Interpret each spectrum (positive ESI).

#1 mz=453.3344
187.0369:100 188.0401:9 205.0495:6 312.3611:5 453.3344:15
Tentative composition C28H46NaO3+. Retention 10.7 min.
Ranked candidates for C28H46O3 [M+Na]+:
  Cc1c(O)cc2c(c1C=O)OC(C)(CCCC(C)CCCC(C)CCCC(C)C)CC2: 0.11
  Cc1cc(O)c(C=O)c2c1OC(C)(CCCC(C)CCCC(C)CCCC(C)C)CC2: 0.10
  CC(=O)c1c(O)ccc2c1OC(C)(CCCC(C)CCCC(C)CCCC(C)C)CC2: 0.06
  CC(=O)c1cc2c(cc1O)OC(C)(CCCC(C)CCCC(C)CCCC(C)C)CC2: 0.04
  other: 0.69
Assigned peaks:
  453.3344 C28H46NaO3+ precursor
  187.0369 C9H8NaO3+

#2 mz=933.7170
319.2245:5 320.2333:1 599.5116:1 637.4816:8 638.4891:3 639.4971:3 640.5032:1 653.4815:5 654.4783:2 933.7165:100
Tentative composition C57H98NaO8+. Retention 13.0 min.
Assigned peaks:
  933.7165 C57H98NaO8+ precursor
  653.4815 C41H65O6+
  639.4971 C39H68NaO5+
  638.4891 C39H67NaO5+•
  637.4816 C39H66NaO5+
  319.2245 C18H32NaO3+

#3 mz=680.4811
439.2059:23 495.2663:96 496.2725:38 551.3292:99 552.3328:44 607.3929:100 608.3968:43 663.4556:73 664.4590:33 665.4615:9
[M+NH4]+ of C42H63O4P, probably Tris(2,4-di-tert-butylphenyl)phosphate, CC(C)(C)c1ccc(OP(=O)(Oc2ccc(C(C)(C)C)cc2C(C)(C)C)Oc2ccc(C(C)(C)C)cc2C(C)(C)C)c(C(C)(C)C)c1. Class: Organic phosphoric acids and derivatives. Retention 11.8 min.
Ranked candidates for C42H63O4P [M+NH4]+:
  Tris(2,4-di-tert-butylphenyl)phosphate, CC(C)(C)c1ccc(OP(=O)(Oc2ccc(C(C)(C)C)cc2C(C)(C)C)Oc2ccc(C(C)(C)C)cc2C(C)(C)C)c(C(C)(C)C)c1: 0.80
  other: 0.20
Assigned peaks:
  663.4556 C42H64O4P+ (loss of NH3)
  607.3929 C38H56O4P+ (loss of C4H11N)
  551.3292 C34H48O4P+
  495.2663 C30H40O4P+
  439.2059 C26H32O4P+

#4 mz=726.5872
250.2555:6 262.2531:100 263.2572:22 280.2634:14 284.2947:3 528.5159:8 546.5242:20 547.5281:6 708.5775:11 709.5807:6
A weak lead: HexCer 36:2;O2, C42H79NO8, [M+H]+. Retention 10.7 min.
Assigned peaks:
  708.5775 C42H78NO7+ (loss of H2O)
  546.5242 C36H68NO2+
  528.5159 C36H66NO+
  280.2634 C18H34NO+
  262.2531 C18H32N+

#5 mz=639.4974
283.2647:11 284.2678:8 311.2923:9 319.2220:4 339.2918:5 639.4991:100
Tentative composition C41H67O5+. This scan alone may not settle the call. Retention 11.5 min.

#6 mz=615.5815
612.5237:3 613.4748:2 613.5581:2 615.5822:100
Composition C38H76N2NaO2+; not identified further. This ion alone may not settle the call. Retention 11.9 min.

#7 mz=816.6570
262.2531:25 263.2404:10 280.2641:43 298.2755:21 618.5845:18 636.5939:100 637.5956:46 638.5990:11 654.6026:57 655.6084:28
A weak lead: HexCer 40:1;O4, C46H89NO10, [M+H]+. Retention 11.4 min.
Assigned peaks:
  654.6026 C40H80NO5+
  636.5939 C40H78NO4+
  618.5845 C40H76NO3+
  298.2755 C18H36NO2+
  280.2641 C18H34NO+
  262.2531 C18H32N+

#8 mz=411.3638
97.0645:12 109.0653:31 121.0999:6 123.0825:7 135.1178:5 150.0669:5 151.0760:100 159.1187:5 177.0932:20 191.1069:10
Tentative composition C29H47O+. The call may need more than this one scan. Some main peaks are unassigned, so the spectrum may be mixed. Retention 10.8 min.

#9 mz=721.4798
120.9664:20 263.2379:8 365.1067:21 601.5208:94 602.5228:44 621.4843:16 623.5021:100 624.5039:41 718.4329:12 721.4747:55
Losses from the precursor: H3PO4 to 623.5021. Formula: undetermined. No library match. Retention 13.1 min.

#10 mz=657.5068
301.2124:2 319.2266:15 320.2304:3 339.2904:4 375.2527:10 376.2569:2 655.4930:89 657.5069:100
Composition C39H70NaO6+; not identified further. Retention 10.8 min.

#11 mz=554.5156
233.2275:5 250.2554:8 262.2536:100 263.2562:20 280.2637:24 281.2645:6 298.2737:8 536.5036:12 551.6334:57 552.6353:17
A weak lead: Cer 34:1;O3, C34H67NO4, [M+H]+. Retention 10.7 min.
Assigned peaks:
  536.5036 C34H66NO3+ (loss of H2O)
  298.2737 C18H36NO2+
  280.2637 C18H34NO+
  262.2536 C18H32N+
  233.2275 C17H29+

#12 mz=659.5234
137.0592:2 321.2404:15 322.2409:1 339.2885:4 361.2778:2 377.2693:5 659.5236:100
Ion C39H72NaO6+, likely [M+Na]+ of C39H72O6; structure open. Class: Glycerolipids. Retention 11.6 min.
Ranked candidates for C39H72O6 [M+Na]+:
  CCCCCCC(O)CC=CCCCCCCCC(=O)OCCCOC(=O)CCCCCCCC=CCC(O)CCCCCC: 0.11
  CCCCCCC(O)CC=CCCCCCCCC(=O)OCC(C)OC(=O)CCCCCCCC=CCC(O)CCCCCC: 0.06
  other: 0.83
Assigned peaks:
  659.5236 C39H72NaO6+ precursor
  377.2693 C23H37O4+
  339.2885 C19H40NaO3+
  321.2404 C18H34NaO3+
  137.0592 C8H9O2+

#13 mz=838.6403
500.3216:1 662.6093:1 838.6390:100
A weak lead: HexCer 40:1;O4, C46H89NO10, [M+Na]+. This ion alone may not settle the call. Retention 11.4 min.

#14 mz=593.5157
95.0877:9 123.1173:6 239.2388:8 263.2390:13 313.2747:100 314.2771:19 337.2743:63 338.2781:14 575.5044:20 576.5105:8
Tentative composition C37H69O5+. Retention 10.6 min.
Assigned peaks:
  575.5044 C37H67O4+ (loss of H2O)
  337.2743 C21H37O3+
  313.2747 C19H37O3+
  263.2390 C18H31O+
  239.2388 C16H31O+
  123.1173 C9H15+

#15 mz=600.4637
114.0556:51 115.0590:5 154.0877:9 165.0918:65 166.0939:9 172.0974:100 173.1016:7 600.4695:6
By mass alone: 172.0974 C8H14NO3+, 114.0556 C5H8NO2+. Formula: undetermined. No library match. Retention 11.2 min.

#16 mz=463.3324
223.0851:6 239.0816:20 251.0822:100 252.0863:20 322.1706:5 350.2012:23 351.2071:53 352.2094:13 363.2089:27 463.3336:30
[M+H]+ of C30H42N2O2; a weak lead is 1,4-bis(octylamino)anthracene-9,10-dione, CCCCCCCCNc1ccc(NCCCCCCCC)c2c1C(=O)c1ccccc1C2=O or something close to it. Class: Anthracenes. Retention 10.9 min.
Ranked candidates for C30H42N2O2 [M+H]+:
  1,4-bis(octylamino)anthracene-9,10-dione, CCCCCCCCNc1ccc(NCCCCCCCC)c2c1C(=O)c1ccccc1C2=O: 0.26
  1,4-bis(2-ethylhexylamino)anthracene-9,10-dione, CCCCC(CC)CNc1ccc(NCC(CC)CCCC)c2c1C(=O)c1ccccc1C2=O: 0.26
  other: 0.48
Assigned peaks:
  463.3336 C30H43N2O2+ precursor
  363.2089 C23H27N2O2+
  351.2071 C22H27N2O2+
  350.2012 C22H26N2O2+•
  251.0822 C15H11N2O2+
  239.0816 C14H11N2O2+

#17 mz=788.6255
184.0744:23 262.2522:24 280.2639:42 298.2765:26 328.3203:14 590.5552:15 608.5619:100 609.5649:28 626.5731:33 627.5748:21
A weak lead: HexCer 38:1;O4, C44H85NO10, [M+H]+. Retention 10.7 min.
Assigned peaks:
  627.5748 C42H75O3+
  626.5731 C38H76NO5+
  608.5619 C38H74NO4+
  590.5552 C38H72NO3+
  280.2639 C18H34NO+
  184.0744 C9H12O4+•

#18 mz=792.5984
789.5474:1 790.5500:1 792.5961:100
Composition C44H83NNaO9+; not identified further. This ion alone may not settle the call. Retention 11.0 min.

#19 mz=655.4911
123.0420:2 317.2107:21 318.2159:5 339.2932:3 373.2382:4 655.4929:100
Tentative composition C39H68NaO6+. Retention 10.9 min.
Assigned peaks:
  655.4929 C39H68NaO6+ precursor
  373.2382 C23H33O4+
  123.0420 C5H8NaO2+

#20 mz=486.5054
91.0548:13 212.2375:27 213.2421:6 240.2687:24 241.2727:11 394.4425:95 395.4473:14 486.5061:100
Ion C34H64N+, likely [M]+ of C34H64N; structure open. Class: Benzene and substituted derivatives. Retention 11.9 min.
Ranked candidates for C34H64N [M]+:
  CCCCCCCCCCCCCC[N+](C)(CCCCCCCCCCCC)Cc1ccccc1 (in silico): 0.17
  benzyl-methyl-di(tridecyl)azanium, CCCCCCCCCCCCC[N+](C)(CCCCCCCCCCCCC)Cc1ccccc1: 0.06
  other: 0.77
Assigned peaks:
  486.5061 C34H64N+ precursor
  394.4425 C27H56N+ (loss of C7H8)
  240.2687 C16H34N+
  212.2375 C14H30N+
  91.0548 C7H7+

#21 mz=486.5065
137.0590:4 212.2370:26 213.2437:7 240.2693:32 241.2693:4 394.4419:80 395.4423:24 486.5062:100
Ion C34H64N+, likely [M]+ of C34H64N; structure open. Class: Benzene and substituted derivatives. Retention 12.4 min.
Ranked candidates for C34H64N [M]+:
  CCCCCCCCCCCCCC[N+](C)(CCCCCCCCCCCC)Cc1ccccc1 (in silico): 0.17
  benzyl-methyl-di(tridecyl)azanium, CCCCCCCCCCCCC[N+](C)(CCCCCCCCCCCCC)Cc1ccccc1: 0.06
  other: 0.77
Assigned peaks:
  486.5062 C34H64N+ precursor
  394.4419 C27H56N+ (loss of C7H8)
  240.2693 C16H34N+
  212.2370 C14H30N+

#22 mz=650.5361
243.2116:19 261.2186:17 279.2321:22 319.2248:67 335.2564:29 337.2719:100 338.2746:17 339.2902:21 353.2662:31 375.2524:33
Tentative composition C39H72NO6+. This ion alone may not settle the call. Retention 10.8 min.

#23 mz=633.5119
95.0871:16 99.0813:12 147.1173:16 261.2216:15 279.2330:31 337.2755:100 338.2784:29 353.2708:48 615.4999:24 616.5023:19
Ion C39H69O6+, likely [M+H]+ of C39H68O6; structure open. Class: Glycerolipids. Retention 10.8 min.
Assigned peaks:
  615.4999 C39H67O5+ (loss of H2O)
  353.2708 C21H37O4+
  337.2755 C21H37O3+
  279.2330 C18H31O2+
  261.2216 C18H29O+
  147.1173 C11H15+
  99.0813 C6H11O+

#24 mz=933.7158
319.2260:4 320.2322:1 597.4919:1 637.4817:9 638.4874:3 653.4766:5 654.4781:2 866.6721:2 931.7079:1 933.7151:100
Tentative composition C57H98NaO8+. Retention 12.3 min.
Assigned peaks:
  597.4919 C39H65O4+
  319.2260 C18H32NaO3+

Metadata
Source given for the study: food fermentation metagenome
Mass spectrometer: maXis
Preparation in this study: Standard ethanol extraction; C18 reversed-phase UHPLC; Bruker maXis Impact QTOF, positive mode data-dependent MS/MS.
Sample metadata: material: chocolate almond-pressed juice; method: C18 UHPLC, positive mode, maXis Impact; extract: ethanol; beverage type: plant
Data set: GFOP - Food - Beverage - plate28 beverage
Tags: food, beverage, GFOP
